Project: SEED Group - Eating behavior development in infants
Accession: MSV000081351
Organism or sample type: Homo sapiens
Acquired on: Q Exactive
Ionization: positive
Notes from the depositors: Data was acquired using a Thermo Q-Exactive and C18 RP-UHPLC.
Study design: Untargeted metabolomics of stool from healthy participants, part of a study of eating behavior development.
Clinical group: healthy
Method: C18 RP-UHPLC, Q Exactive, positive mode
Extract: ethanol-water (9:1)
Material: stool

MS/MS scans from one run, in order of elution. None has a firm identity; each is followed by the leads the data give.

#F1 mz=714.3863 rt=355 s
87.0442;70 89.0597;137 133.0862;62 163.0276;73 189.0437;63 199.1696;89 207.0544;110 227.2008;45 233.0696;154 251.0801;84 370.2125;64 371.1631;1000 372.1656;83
Small ions: 89.0597 C4H9O2+, 87.0442 C4H7O2+.

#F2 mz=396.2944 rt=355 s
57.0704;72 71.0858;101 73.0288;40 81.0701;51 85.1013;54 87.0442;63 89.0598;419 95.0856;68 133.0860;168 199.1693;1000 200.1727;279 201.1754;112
Small ions: 95.0856 C7H11+, 89.0598 C4H9O2+, 87.0442 C4H7O2+, 85.1013 C6H13+, 81.0701 C6H9+, 71.0858 C5H11+, 57.0704 C4H9+. Often a marker: 89.0598 (polyethylene glycol unit); isomers are possible. Tentative formulas, best first: C19H42NO7+ 0.15.

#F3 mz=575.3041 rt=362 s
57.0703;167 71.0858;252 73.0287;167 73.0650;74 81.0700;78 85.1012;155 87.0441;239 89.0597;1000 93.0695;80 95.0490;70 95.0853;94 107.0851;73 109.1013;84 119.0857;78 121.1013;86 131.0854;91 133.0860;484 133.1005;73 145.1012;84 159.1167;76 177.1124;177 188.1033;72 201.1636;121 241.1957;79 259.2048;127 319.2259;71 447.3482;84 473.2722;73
Tentative formulas, best first: C32H47O7S+ 0.70; C28H47O12+ 0.13; C26H48NaO12+ 0.10. Top candidate: [M+H]+ of C32H46O7S. Assuming C32H47O7S+: fragment formulas: 473.2722 C28H41O4S+, 319.2259 C20H31O3+, 259.2048 C18H27O+, 241.1957 C18H25+, 201.1636 C15H21+, 159.1167 C12H15+, 145.1012 C11H13+, 131.0854 C10H11+, 121.1013 C9H13+, 119.0857 C9H11+, 109.1013 C8H13+, 107.0851 C8H11+, 95.0853 C7H11+, 95.0490 C6H7O+, 93.0695 C7H9+, 87.0441 C4H7O2+, 85.1012 C6H13+, 81.0700 C6H9+, 73.0650 C4H9O+, 73.0287 C3H5O2+, 71.0858 C5H11+, 57.0703 C4H9+.

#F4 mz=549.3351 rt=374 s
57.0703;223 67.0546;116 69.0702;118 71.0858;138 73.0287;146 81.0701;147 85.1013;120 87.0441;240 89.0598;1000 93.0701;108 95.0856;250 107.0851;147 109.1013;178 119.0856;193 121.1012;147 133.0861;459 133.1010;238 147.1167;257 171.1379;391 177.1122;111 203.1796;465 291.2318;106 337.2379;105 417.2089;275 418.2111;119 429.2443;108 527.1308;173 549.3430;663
Small ions: 171.1379 C10H19O2+, 147.1167 C11H15+, 121.1012 C9H13+, 119.0856 C9H11+, 109.1013 C8H13+, 107.0851 C8H11+, 95.0856 C7H11+, 93.0701 C7H9+, 89.0598 C4H9O2+, 87.0441 C4H7O2+, 85.1013 C6H13+, 81.0701 C6H9+, 73.0287 C3H5O2+, 71.0858 C5H11+, 69.0702 C5H9+, 67.0546 C5H7+, 57.0703 C4H9+. Often a marker: 89.0598 (polyethylene glycol unit); isomers are possible.

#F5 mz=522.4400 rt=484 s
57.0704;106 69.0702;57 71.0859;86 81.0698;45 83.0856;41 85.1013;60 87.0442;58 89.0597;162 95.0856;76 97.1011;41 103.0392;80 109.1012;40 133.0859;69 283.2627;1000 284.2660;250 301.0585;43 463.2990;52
Small ions: 103.0392 C4H7O3+, 95.0856 C7H11+, 89.0597 C4H9O2+, 87.0442 C4H7O2+, 85.1013 C6H13+, 71.0859 C5H11+, 69.0702 C5H9+, 57.0704 C4H9+. Often a marker: 89.0597 (polyethylene glycol unit); isomers are possible.

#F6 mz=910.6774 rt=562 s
59.0496;264 [C3H7O+] 67.0546;130 [C5H7+] 89.0596;110 91.9298;63 121.1008;67 [C9H13+] 133.1006;58 171.1380;1000 [C10H19O2+] 283.2615;102 309.2794;472 [C20H37O2+] 786.6326;74
Ion formula probably C48H96NO14+. (p = 0.50).
Possible structures for C48H92O14 [M+NH4]+ (probability): CCCCCCCCC=CCCCCCCCC(=O)OCCOCCOCCOCCOCCOCCOCCOCCOCCOCCOCCOC(=O)CCCCCCC (in silico): 12% | none of these: 88%
